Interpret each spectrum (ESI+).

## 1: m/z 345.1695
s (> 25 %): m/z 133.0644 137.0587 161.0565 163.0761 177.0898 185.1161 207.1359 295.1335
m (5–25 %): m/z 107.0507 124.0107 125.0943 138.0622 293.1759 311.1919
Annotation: C20H25O5+; most likely C20H24O5 as [M+H]+. No structure assigned. Some main peaks are unassigned, so the spectrum may be mixed. RT = 194 s

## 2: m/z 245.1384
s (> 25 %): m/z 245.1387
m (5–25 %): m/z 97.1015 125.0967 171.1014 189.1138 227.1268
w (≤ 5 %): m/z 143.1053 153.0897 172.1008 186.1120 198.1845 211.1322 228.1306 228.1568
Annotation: The ion is C12H21O5+. (p = 0.96). RT = 195 s.
Peaks: 245.1387 C12H21O5+ precursor; 227.1268 C12H19O4+ loss of H2O; 171.1014 C9H15O3+ loss of C3H6O2; 125.0967 C8H13O+; 97.1015 C7H13+

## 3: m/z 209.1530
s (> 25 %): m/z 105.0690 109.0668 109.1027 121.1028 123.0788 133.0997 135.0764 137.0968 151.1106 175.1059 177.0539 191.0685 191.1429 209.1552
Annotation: Tentative composition C13H21O2+. Some main peaks are unassigned, so the spectrum may be mixed. RT = 195 s

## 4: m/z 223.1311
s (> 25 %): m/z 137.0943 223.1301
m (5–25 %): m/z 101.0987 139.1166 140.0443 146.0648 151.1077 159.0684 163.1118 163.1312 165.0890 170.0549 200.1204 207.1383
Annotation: No annotation. RT = 195 s

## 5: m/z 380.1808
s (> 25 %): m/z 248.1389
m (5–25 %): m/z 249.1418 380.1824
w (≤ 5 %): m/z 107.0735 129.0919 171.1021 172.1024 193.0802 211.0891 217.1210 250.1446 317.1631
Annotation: Tentatively CCCCCC(=O)Cc1cnc2ccn(C3OC(CO)C(O)C3O)c(=O)n12 (C18H25N3O6, [M+H]+). (p = 0.56). RT = 198 s.
Chance of each structure for C18H25N3O6 [M+H]+: CCCCCC(=O)Cc1cnc2ccn(C3OC(CO)C(O)C3O)c(=O)n12, p=0.56; none of these, p=0.44
Peaks: 380.1824 C18H26N3O6+ precursor; 248.1389 C13H18N3O2+

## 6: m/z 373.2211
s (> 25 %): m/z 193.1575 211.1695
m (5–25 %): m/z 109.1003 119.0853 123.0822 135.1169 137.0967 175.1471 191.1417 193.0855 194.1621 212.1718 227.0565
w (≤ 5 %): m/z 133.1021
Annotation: [M+H]+ of C19H32O7; a weak lead is CC1=C(CCC(C)OC2OC(CO)C(O)C(O)C2O)C(C)(C)CC(=O)C1 or something close to it. (p = 0.54). RT = 199 s.
Chance of each structure for C19H32O7 [M+H]+: CC1=C(CCC(C)OC2OC(CO)C(O)C(O)C2O)C(C)(C)CC(=O)C1, p=0.54; none of these, p=0.46
Peaks: 211.1695 C13H23O2+; 193.1575 C13H21O+; 193.0855 C11H13O3+; 191.1417 C13H19O+; 175.1471 C13H19+; 137.0967 C9H13O+; 135.1169 C10H15+; 133.1021 C10H13+; 119.0853 C9H11+; 109.1003 C8H13+

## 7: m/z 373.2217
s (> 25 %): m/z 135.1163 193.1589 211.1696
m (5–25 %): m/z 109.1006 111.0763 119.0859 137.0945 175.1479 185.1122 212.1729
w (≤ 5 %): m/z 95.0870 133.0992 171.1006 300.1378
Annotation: [M+H]+ of C19H32O7; a weak lead is CC1=C(CCC(C)OC2OC(CO)C(O)C(O)C2O)C(C)(C)CC(=O)C1 or something close to it. (p = 0.54). RT = 200 s.
Chance of each structure for C19H32O7 [M+H]+: CC1=C(CCC(C)OC2OC(CO)C(O)C(O)C2O)C(C)(C)CC(=O)C1, p=0.54; none of these, p=0.46
Peaks: 211.1696 C13H23O2+; 193.1589 C13H21O+; 175.1479 C13H19+; 171.1006 C9H15O3+; 135.1163 C10H15+; 119.0859 C9H11+; 109.1006 C8H13+

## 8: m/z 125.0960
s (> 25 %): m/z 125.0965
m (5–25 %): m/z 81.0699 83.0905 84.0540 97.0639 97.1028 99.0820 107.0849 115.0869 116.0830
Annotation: The ion is C8H13O+. A better scan would help confirm this. RT = 201 s

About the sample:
Source: Homo sapiens
Mass spectrometer: maXis
Sample: material: skin of right hand
Title: Amazon urbanization skin and environmental samples
Accession: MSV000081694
